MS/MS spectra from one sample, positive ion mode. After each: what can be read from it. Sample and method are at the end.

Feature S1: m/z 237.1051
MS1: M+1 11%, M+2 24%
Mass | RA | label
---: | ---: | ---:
58.0656 | 437 | C3H8N+
62.0063 | 721 | CH4NS+
71.9905 | 1199 | C2H2NS+
73.0109 | 698 | C3H5S+
90.0375 | 3554 | C3H8NS+
91.0545 | 993 | C7H7+
94.0655 | 355 | C6H8N+
95.0494 | 654 | C6H7O+
108.0811 | 416 | C7H10N+
121.0651 | 737 | C8H9O+
122.0604 | 829 | C7H8NO+
136.0761 | 1401 | C8H10NO+
137.0839 | 1865 | C8H11NO+•
146.0606 | 468 | C9H8NO+ loss of C3H9NS
147.0680 | 338 | 
163.0870 | 842 | C9H11N2O+ loss of C3H6S
180.0483 | 768 | C9H10NOS+ loss of C3H7N
237.1062 | 9999 | precursor
What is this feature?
[M+H]+ of C12H16N2OS; a weak lead is 4-(5,6-dihydro-4H-1,3-thiazin-2-ylamino)-3,5-dimethylphenol, Cc1cc(O)cc(C)c1NC1=NCCCS1 or something close to it. Estimated probability 0.52. Retention time: 293 s. CE 53.
Possible structures for C12H16N2OS [M+H]+ (probability): 4-(5,6-dihydro-4H-1,3-thiazin-2-ylamino)-3,5-dimethylphenol, Cc1cc(O)cc(C)c1NC1=NCCCS1, p=0.41; 3-(5,6-dihydro-4H-1,3-thiazin-2-ylamino)-2,4-dimethylphenol, Cc1ccc(O)c(C)c1NC1=NCCCS1, p=0.14; not listed, p=0.45

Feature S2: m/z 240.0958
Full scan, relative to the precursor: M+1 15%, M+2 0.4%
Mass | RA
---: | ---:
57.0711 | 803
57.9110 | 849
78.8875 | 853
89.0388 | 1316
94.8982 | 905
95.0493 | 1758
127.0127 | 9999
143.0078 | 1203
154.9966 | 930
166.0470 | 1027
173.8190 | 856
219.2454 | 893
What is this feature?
Ion formula C13H17ClNO+; adduct and structure open. What was isolated is the M+2 isotope of that ion. Retention time: 287 s. CE 53.

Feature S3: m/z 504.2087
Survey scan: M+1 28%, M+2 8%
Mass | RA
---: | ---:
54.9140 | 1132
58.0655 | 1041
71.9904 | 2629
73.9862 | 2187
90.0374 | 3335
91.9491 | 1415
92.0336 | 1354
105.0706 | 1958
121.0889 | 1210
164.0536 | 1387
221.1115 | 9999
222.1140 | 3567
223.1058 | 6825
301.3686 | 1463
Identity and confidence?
Unassigned. Retention time: 238 s. CE 53.

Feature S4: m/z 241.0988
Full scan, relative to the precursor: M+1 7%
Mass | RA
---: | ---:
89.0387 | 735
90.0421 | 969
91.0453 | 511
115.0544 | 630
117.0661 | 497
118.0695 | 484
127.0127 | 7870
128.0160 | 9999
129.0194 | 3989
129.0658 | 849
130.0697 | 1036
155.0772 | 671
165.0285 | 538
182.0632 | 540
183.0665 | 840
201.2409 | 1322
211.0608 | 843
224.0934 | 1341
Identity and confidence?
Ion formula probably C11H15N2O4+. What was isolated is the M+2 isotope of that ion. Retention time: 241 s. CE 53.

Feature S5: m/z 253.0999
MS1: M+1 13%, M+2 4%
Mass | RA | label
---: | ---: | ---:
53.0391 | 1426 | C4H5+
79.0545 | 2303 | C6H7+
91.0544 | 4602 | C7H7+
93.0701 | 2230 | C7H9+
95.0494 | 3567 | C6H7O+
103.0545 | 9999 | C8H7+
105.0699 | 4316 | C8H9+
117.0577 | 7734 | C8H7N+•
120.0813 | 7904 | C8H10N+
130.0656 | 8398 | C9H8N+
131.0732 | 2368 | C9H9N+•
132.0814 | 7499 | C9H10N+
150.0183 | 1752 | 
164.0331 | 1817 | 
166.0495 | 2868 | 
181.0609 | 1638 | 
182.0444 | 3269 | 
193.0593 | 9599 | 
What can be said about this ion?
Likely formula C12H16N2O2S ([M+H]+, ion C12H17N2O2S+). A better scan would help confirm this. Estimated probability 0.85. Retention time: 260 s. CE 53.

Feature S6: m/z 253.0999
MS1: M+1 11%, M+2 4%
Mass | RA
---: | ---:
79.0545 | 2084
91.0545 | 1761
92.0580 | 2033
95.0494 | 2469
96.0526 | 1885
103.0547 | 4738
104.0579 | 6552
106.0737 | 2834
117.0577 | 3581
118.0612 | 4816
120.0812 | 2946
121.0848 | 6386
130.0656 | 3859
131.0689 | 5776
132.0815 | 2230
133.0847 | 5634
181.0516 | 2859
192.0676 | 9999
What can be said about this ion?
Ion formula C12H17N2O2S+; adduct and structure open. A better scan would help confirm this. Much of the strong signal is not assigned to this ion. Retention time: 280 s. CE 53.

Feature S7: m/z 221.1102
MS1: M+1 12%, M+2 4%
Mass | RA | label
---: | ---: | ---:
58.0656 | 3056 | C3H8N+
62.0063 | 3100 | CH4NS+
71.9905 | 7675 | C2H2NS+
72.9941 | 2300 | 
73.0111 | 3479 | C3H5S+
90.0374 | 9999 | C3H8NS+
91.0408 | 2192 | 
105.0702 | 2944 | C8H9+ (piece *c1c(C)cccc1C)
106.0740 | 2093 | 
116.0154 | 2223 | 
121.0841 | 1983 | 
127.0129 | 3825 | 
128.0625 | 4069 | C10H8+•
130.1508 | 1832 | 
147.0921 | 1877 | C9H11N2+ loss of C3H6S
151.0131 | 2110 | 
165.0283 | 3257 | 
165.0569 | 4523 | 
Best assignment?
Likely Xylazine, Cc1cccc(C)c1NC1=NCCCS1 (C12H16N2S, [M+H]+). Class: Benzene and substituted derivatives. Estimated probability 0.83. Retention time: 270 s. CE 53.
Possible structures for C12H16N2S [M+H]+ (probability): Xylazine, Cc1cccc(C)c1NC1=NCCCS1, p=0.83; not listed, p=0.17

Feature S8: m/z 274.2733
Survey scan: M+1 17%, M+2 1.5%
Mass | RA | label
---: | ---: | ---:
57.0704 | 2890 | C4H9+
70.0654 | 9999 | C4H8N+
88.0761 | 3586 | C4H10NO+
88.1074 | 3288 | 
89.0793 | 4106 | 
215.0704 | 3740 | 
258.2723 | 4130 | 
What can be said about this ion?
Likely formula C16H35NO2 ([M+H]+, ion C16H36NO2+). Estimated probability 0.90. Retention time: 267 s. CE 53.
Possible structures (probability): Lauryldiethanolamine, CCCCCCCCCCCCN(CCO)CCO as [M+H]+, p=0.47; Palmitic acid, CCCCCCCCCCCCCCCC(=O)O as [M+NH4]+, p=0.13; not listed, p=0.40

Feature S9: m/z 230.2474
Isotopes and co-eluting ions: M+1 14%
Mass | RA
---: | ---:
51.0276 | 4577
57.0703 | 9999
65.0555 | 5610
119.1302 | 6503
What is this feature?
Ion formula C14H32NO+; adduct and structure open. Much of the strong signal is not assigned to this ion. Retention time: 277 s. CE 53.

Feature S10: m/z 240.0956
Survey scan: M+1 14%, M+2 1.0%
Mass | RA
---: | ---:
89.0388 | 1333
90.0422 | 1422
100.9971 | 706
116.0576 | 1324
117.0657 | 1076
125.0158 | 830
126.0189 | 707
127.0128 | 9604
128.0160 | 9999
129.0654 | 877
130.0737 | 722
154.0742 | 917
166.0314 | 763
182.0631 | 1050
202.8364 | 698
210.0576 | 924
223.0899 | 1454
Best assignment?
Ion formula C13H17ClNO+; adduct and structure open. What was isolated is the M+2 isotope of that ion. Retention time: 283 s. CE 53.

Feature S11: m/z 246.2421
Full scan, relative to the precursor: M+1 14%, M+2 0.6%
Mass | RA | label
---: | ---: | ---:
57.0703 | 5004 | C4H9+
61.9132 | 2461 | 
68.0141 | 2556 | 
70.0653 | 9999 | C4H8N+
71.0400 | 2507 | 
88.0760 | 6493 | C4H10NO+
91.9507 | 5361 | 
106.0867 | 6225 | C4H12NO2+
149.0458 | 2990 | 
191.1626 | 2654 | 
229.2357 | 3391 | 
Best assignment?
Ion formula C14H32NO2+; adduct and structure open. Estimated probability 1.00. Retention time: 277 s. CE 53.
Possible structures (probability): Myristic acid, CCCCCCCCCCCCCC(=O)O as [M+NH4]+, p=0.30; 2-[decyl(2-hydroxyethyl)amino]ethanol, CCCCCCCCCCN(CCO)CCO as [M+H]+, p=0.24; not listed, p=0.46

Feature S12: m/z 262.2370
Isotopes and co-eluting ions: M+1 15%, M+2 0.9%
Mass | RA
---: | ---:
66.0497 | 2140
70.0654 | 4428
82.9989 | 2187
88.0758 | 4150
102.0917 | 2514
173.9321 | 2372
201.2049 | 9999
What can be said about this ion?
Ion formula probably C14H32NO3+. Much of the strong signal is not assigned to this ion. Retention time: 290 s. CE 53.

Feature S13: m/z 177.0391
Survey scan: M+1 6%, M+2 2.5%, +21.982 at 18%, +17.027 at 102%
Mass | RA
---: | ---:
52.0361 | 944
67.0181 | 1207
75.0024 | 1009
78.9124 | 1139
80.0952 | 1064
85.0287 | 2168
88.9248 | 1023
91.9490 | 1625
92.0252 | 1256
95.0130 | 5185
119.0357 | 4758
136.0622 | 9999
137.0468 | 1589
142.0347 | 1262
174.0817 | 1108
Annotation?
Likely formula C6H8O6 ([M+H]+, ion C6H9O6+). Much of the strong signal is not assigned to this ion. Retention time: 300 s. CE 53.

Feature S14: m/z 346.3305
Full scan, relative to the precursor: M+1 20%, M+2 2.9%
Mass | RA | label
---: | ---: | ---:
56.0576 | 745 | 
57.0705 | 3889 | C4H9+
58.0653 | 1101 | 
58.0737 | 1243 | 
70.0654 | 9149 | 
71.0688 | 1389 | 
88.0760 | 9091 | 
89.0794 | 1704 | 
91.9507 | 1769 | 
102.0918 | 4565 | 
103.0952 | 2077 | 
248.7539 | 875 | 
266.7918 | 1009 | 
284.2953 | 1791 | C18H38NO+ loss of C2H6O2
285.2987 | 9999 | 
336.3950 | 859 | 
Best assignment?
Ion formula C20H44NO3+; adduct and structure open. Estimated probability 0.99. Retention time: 257 s. CE 53.

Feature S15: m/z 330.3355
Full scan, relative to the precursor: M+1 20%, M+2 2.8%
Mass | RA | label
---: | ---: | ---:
57.0703 | 4787 | C4H9+
58.0737 | 1771 | 
70.0655 | 9999 | C4H8N+
71.0687 | 1916 | 
88.0760 | 4448 | C4H10NO+
91.9497 | 3095 | 
102.0920 | 2007 | C5H12NO+
105.0747 | 1432 | 
106.0868 | 2790 | C4H12NO2+
239.2910 | 2218 | 
247.8693 | 1594 | 
313.3304 | 4494 | 
323.2167 | 1659 | 
Best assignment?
Ion formula C20H44NO2+; adduct and structure open. A better scan would help confirm this. Estimated probability 0.97. Retention time: 254 s. CE 53.
Possible structures (probability): 2-[hexadecyl(2-hydroxyethyl)amino]ethanol, CCCCCCCCCCCCCCCCN(CCO)CCO as [M+H]+, p=0.48; eicosanoate, CCCCCCCCCCCCCCCCCCCC(=O)O as [M+NH4]+, p=0.04; not listed, p=0.48

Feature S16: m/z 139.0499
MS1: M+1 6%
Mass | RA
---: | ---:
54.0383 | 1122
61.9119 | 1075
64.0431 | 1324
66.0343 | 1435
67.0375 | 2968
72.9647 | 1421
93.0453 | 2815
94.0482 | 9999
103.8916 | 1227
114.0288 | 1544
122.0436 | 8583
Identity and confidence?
Likely formula C6H6N2O2 ([M+H]+, ion C6H7N2O2+). Much of the strong signal is not assigned to this ion. Retention time: 284 s. CE 53.

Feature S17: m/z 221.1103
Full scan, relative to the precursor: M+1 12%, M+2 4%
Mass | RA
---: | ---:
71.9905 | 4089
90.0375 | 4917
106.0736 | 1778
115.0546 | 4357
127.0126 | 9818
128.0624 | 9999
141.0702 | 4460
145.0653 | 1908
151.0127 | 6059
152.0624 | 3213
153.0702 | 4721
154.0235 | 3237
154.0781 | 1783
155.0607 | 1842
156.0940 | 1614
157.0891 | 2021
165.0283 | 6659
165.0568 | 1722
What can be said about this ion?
Ion formula C12H17N2S+; adduct and structure open. A better scan would help confirm this. Much of the strong signal is not assigned to this ion. Retention time: 247 s. CE 53.

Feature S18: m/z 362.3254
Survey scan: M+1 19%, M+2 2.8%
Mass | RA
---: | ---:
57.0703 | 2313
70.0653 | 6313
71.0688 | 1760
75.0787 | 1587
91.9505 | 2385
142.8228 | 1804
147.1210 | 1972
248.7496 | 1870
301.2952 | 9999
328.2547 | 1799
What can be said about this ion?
Ion formula C20H44NO4+; adduct and structure open. A better scan would help confirm this. Retention time: 264 s. CE 53.

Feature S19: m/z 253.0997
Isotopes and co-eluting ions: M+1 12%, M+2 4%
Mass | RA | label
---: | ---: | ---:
91.0545 | 2549 | C7H7+
92.0576 | 3235 | 
95.0493 | 3557 | C6H7O+
96.0527 | 2267 | 
103.0545 | 4880 | C8H7+
104.0577 | 8798 | 
106.0735 | 3476 | 
117.0580 | 4755 | C8H7N+•
118.0604 | 4843 | 
120.0814 | 3208 | C8H10N+
121.0846 | 6215 | 
130.0654 | 3816 | C9H8N+
131.0686 | 7753 | 
132.0805 | 2245 | C9H10N+
133.0846 | 7841 | 
165.0569 | 2352 | 
181.0527 | 3183 | 
192.0677 | 9999 | 
Identity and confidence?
Likely formula C12H16N2O2S ([M+H]+, ion C12H17N2O2S+). A better scan would help confirm this. Estimated probability 0.85. Retention time: 257 s. CE 53.

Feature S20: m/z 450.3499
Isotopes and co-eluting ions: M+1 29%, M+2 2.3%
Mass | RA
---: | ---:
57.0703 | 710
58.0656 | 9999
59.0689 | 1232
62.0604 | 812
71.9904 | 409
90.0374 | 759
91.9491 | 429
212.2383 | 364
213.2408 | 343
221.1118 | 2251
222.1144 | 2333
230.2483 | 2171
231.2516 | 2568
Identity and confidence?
Ranked ion formulas (unconfirmed): C26H48N3OS+, score 0.15. Retention time: 234 s. CE 53.

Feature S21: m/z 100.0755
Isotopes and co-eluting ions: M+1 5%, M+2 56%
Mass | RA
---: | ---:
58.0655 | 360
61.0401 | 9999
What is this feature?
Ion formula probably C5H10NO+. Much of the strong signal is not assigned to this ion. Retention time: 296 s. CE 53.

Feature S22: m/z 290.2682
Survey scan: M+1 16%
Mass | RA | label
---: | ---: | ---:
57.0704 | 3127 | C4H9+
70.0655 | 5331 | C4H8N+
88.0760 | 6161 | C4H10NO+
229.2370 | 9999 | 
Which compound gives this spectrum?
Ion formula probably C16H36NO3+. A better scan would help confirm this. Estimated probability 0.71. Retention time: 277 s. CE 53.

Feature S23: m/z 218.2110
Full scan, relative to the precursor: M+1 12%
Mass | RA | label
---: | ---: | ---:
57.0703 | 1961 | C4H9+
70.0654 | 2590 | C4H8N+
88.0760 | 1416 | C4H10NO+
91.9505 | 869 | 
106.0864 | 1135 | C4H12NO2+
144.1763 | 609 | 
200.2017 | 864 | C12H26NO+ loss of H2O
218.2121 | 9999 | precursor
Which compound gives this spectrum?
Tentatively 2-[2-hydroxyethyl(octyl)amino]ethanol, CCCCCCCCN(CCO)CCO (C12H27NO2, [M+H]+). Class: Organonitrogen compounds. Estimated probability 0.56. Retention time: 290 s. CE 53.
Possible structures (probability): 2-[2-hydroxyethyl(octyl)amino]ethanol, CCCCCCCCN(CCO)CCO as [M+H]+, p=0.56; Dodecanoic acid, CCCCCCCCCCCC(=O)O as [M+NH4]+, p=0.07; not listed, p=0.37

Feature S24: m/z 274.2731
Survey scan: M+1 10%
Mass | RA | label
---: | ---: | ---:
57.0703 | 2165 | C4H9+
58.0656 | 1219 | C3H8N+
91.9506 | 1075 | 
176.9547 | 497 | 
212.2381 | 5781 | C14H30N+ loss of C2H6O2
274.2751 | 9999 | precursor
Best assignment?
Likely formula C16H35NO2 ([M+H]+, ion C16H36NO2+). Estimated probability 0.78. Retention time: 254 s. CE 53.
Possible structures for C16H35NO2 [M+H]+ (probability): 2-[2-(dodecylamino)ethoxy]ethanol, CCCCCCCCCCCCNCCOCCO, p=0.12; not listed, p=0.88

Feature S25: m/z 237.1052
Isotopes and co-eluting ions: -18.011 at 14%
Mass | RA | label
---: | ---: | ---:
89.0295 | 2180 | 
103.0546 | 2663 | C8H7+
117.0570 | 2047 | C8H7N+•
120.0814 | 2408 | C8H10N+
125.0156 | 6186 | 
130.0660 | 3366 | C9H8N+
132.0691 | 3503 | C8H8N2+•
133.0765 | 2717 | C8H9N2+
147.0921 | 4704 | C9H11N2+ loss of C3H6OS
177.0490 | 2505 | C9H9N2S+ loss of C3H8O
191.0641 | 8134 | C10H11N2S+ loss of C2H6O
205.0805 | 3398 | C11H13N2S+ loss of CH4O
219.0953 | 1916 | C12H15N2S+ loss of H2O
237.1060 | 9999 | precursor
What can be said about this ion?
Ion formula probably C12H17N2OS+. Estimated probability 0.59. Retention time: 270 s. CE 53.

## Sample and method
Organism: Rattus norvegicus
Instrument: Thermo Q Exactive Orbitrap
Material: serum
Time: 3 weeks treatment
Treatment: vehicle (saline)
Health: control (group housed)
This injection: group: Control; chromatography: HILIC; SeQuant ZIC-HILIC (150 x 2.1mm,5um)
Data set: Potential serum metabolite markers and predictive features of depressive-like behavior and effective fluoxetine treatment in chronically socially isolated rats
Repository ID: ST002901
